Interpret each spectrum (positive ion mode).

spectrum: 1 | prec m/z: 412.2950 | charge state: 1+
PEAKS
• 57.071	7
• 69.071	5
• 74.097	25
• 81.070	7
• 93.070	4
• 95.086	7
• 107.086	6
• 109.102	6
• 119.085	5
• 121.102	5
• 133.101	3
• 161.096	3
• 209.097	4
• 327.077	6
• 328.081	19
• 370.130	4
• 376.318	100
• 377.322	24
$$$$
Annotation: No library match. No confident formula. Precursor loses HCl to 376.318. Fragments with one fitting formula: 109.102 C8H13+, 107.086 C8H11+, 95.086 C7H11+, 81.070 C6H9+, 74.097 C4H12N+. tR 10.1 min.

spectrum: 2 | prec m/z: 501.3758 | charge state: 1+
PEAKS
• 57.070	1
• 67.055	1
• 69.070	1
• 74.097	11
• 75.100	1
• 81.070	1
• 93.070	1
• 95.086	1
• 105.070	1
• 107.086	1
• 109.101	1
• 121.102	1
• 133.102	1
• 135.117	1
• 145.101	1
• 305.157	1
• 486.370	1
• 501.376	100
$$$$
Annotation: Ion formula C26H54NaO7+; adduct and structure open. Another ion of the same compound would help confirm this. tR 10.1 min.

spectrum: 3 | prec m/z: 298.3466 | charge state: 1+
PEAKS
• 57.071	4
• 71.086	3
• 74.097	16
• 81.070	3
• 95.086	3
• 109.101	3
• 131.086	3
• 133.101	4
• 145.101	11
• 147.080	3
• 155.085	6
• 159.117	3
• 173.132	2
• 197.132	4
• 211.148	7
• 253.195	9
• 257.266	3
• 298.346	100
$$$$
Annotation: Ion formula C20H44N+; adduct and structure open. tR 10.1 min.

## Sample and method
Source given for the study: environmental samples
Acquired on: Q Exactive HF
Preparation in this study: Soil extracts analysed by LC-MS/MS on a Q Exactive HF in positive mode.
Setting: forest
Material: forest soil
Method: positive mode LC-MS/MS, Q Exactive HF
Study: Tuebingen Forest Soil Meta-Metabolome
